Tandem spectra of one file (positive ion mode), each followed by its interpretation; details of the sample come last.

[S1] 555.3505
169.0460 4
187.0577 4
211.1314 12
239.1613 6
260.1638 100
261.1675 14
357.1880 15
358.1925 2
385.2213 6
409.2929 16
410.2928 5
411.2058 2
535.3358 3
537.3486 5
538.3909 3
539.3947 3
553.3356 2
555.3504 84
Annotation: Main product ions: 357.1880 C16H30NaO7+, 239.1613 C12H24NaO3+. Ion formula C28H52NaO9+; adduct and structure open. tR 8.0 min.

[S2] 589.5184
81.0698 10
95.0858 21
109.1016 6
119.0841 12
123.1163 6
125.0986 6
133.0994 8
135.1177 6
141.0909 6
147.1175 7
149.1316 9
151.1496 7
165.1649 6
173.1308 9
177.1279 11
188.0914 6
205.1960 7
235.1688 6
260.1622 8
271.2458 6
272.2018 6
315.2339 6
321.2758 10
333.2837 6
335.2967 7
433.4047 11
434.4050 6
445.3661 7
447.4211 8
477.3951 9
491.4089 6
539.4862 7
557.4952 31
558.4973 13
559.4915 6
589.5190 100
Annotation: Tentative composition C38H69O4+. A better scan would help confirm this. tR 8.3 min.

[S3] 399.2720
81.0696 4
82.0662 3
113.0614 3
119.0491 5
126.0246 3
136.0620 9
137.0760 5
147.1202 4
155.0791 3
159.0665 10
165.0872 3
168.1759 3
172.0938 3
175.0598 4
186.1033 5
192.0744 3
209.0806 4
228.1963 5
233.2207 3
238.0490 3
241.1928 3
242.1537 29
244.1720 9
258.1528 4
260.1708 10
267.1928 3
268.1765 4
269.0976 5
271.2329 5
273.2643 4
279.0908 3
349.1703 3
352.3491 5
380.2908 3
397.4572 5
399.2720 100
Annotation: Small ions: 81.0696 C6H9+. tR 8.0 min.

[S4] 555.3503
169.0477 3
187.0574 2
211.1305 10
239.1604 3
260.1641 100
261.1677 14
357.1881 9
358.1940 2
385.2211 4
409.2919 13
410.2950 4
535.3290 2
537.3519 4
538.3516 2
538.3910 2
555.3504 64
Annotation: Ion formula C28H52NaO9+; adduct and structure open. tR 8.1 min.

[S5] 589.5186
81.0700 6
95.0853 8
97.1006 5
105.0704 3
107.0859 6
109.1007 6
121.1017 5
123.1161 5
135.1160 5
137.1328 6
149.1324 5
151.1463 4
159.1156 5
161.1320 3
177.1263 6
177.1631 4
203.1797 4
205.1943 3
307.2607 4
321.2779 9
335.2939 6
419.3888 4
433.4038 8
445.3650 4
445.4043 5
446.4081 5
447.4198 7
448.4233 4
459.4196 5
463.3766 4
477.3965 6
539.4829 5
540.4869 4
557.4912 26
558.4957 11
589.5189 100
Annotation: Tentative composition C38H69O4+. Estimated probability 0.70. tR 8.2 min.

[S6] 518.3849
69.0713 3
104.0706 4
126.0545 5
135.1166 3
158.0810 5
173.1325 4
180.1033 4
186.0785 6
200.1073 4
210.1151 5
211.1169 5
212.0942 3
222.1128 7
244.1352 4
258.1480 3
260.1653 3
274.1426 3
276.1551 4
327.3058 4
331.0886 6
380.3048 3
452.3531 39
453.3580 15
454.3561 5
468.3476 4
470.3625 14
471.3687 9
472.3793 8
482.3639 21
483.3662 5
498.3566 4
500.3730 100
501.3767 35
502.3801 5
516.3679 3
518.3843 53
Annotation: Neutral losses: 2 H2O to 482.3639. Small ions: 158.0810 C7H12NO3+. tR 8.3 min.

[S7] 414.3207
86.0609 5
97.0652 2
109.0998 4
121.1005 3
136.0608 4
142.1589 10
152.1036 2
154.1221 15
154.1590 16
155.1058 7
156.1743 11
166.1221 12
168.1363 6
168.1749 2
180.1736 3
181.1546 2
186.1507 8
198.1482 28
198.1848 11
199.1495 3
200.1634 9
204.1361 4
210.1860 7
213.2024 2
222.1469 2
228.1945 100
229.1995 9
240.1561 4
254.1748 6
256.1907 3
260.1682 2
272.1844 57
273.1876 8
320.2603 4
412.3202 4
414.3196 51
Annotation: Ranked ion formulas (unconfirmed): C23H44NO5+, score 0.79. The first would be C23H43NO5 as [M+H]+. Small ions: 156.1743 C10H22N+, 154.1590 C10H20N+, 142.1589 C9H20N+. tR 7.9 min.

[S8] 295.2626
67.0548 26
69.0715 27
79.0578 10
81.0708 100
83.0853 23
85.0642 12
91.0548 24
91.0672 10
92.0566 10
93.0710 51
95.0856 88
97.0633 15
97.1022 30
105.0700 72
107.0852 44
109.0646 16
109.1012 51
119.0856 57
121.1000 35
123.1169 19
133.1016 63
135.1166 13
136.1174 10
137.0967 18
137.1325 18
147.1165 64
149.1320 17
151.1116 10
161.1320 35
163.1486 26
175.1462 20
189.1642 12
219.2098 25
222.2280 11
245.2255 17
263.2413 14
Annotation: Fragment formulas: 105.0700 C8H9+, 95.0856 C7H11+. Ion formula C19H35O2+; adduct and structure open. Class: Fatty Acyls. Estimated probability 1.00. tR 8.2 min.

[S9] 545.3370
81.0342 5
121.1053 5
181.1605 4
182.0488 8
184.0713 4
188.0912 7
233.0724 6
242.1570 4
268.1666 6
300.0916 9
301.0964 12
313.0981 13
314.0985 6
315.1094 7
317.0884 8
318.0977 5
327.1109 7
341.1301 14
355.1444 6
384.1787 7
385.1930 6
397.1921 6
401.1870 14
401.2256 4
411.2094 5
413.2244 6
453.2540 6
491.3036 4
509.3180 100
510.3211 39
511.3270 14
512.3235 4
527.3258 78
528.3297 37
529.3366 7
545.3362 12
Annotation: Neutral losses: H2O to 527.3258, 2 H2O to 509.3180. tR 8.4 min.

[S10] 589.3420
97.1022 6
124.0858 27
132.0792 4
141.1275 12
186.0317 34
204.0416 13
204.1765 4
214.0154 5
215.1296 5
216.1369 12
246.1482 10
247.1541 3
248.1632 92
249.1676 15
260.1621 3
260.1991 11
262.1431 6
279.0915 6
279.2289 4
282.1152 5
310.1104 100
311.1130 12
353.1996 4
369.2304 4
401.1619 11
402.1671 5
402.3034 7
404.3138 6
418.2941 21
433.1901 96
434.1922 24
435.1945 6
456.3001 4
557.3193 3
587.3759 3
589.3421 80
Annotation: Fragments: 433.1901 C21H29N4O4S+, 310.1104 C15H20NO4S+. Ion C31H49N4O5S+, likely [M+H]+ of C31H48N4O5S; structure open. Estimated probability 0.77. tR 7.9 min.

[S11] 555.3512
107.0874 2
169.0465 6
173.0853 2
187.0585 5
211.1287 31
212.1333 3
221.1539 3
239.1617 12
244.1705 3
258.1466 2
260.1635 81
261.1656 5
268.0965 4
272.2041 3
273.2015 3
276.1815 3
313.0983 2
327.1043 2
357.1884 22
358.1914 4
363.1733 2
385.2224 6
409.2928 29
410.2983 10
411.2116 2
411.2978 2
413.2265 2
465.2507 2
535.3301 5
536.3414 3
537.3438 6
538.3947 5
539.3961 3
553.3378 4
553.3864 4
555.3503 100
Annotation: Ion formula C28H52NaO9+; adduct and structure open. tR 8.0 min.

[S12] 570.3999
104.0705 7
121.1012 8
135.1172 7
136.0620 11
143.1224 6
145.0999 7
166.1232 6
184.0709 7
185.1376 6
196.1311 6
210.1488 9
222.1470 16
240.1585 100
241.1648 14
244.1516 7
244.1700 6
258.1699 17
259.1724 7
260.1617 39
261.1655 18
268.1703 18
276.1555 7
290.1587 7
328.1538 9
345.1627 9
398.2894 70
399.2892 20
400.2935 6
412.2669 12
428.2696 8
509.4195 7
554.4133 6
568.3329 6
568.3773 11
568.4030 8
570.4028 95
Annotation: Small ions: 135.1172 C10H15+, 121.1012 C9H13+, 104.0705 C4H10NO2+. tR 7.9 min.

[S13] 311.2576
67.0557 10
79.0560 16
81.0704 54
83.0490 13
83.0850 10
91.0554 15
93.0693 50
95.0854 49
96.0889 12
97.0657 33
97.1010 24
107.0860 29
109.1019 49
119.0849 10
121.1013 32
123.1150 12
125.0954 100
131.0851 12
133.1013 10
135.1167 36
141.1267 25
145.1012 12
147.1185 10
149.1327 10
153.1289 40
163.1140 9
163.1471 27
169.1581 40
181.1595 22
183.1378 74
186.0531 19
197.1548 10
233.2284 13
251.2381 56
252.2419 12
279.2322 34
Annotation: Ion formula C19H35O3+; adduct and structure open. A better scan would help confirm this. Estimated probability 0.96. tR 8.4 min.

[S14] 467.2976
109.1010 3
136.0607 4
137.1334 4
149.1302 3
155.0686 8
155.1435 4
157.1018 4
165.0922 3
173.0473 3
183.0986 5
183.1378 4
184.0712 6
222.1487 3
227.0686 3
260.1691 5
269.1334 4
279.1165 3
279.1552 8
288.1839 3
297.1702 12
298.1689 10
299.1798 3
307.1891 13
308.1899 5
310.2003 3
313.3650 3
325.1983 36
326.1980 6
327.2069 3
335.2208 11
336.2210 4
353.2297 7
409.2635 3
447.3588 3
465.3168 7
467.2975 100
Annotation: Small ions: 157.1018 C12H13+, 155.1435 C10H19O+, 109.1010 C8H13+. tR 8.0 min.

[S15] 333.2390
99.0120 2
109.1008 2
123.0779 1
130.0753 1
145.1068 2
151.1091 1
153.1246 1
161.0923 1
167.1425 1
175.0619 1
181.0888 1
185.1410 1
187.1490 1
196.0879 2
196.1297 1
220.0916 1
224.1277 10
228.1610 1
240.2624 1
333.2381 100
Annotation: Ion formula C19H34NaO3+; adduct and structure open. Another ion of the same compound would help confirm this. tR 8.4 min.

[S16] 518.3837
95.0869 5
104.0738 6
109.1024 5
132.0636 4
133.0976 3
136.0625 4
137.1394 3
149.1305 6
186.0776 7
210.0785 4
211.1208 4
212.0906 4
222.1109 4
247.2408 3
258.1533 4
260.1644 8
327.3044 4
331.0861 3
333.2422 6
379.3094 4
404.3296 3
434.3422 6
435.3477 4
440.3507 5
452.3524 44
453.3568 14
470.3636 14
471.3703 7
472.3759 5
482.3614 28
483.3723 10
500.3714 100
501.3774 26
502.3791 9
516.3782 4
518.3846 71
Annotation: Ranked ion formulas (unconfirmed): C31H52NO5+, score 0.90. tR 8.3 min.

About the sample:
Source: Pseudomonas aeruginosa
MS platform: impact
Study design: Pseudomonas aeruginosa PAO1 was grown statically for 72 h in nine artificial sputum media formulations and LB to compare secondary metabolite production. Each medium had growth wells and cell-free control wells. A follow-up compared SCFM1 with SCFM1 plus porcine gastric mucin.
Sample metadata: strain: PAO1; porcine gastric mucin % w/v: 0.5; setting: static 24-well plate, 37 C; time: 72 h; medium: Soothill artificial sputum medium
Data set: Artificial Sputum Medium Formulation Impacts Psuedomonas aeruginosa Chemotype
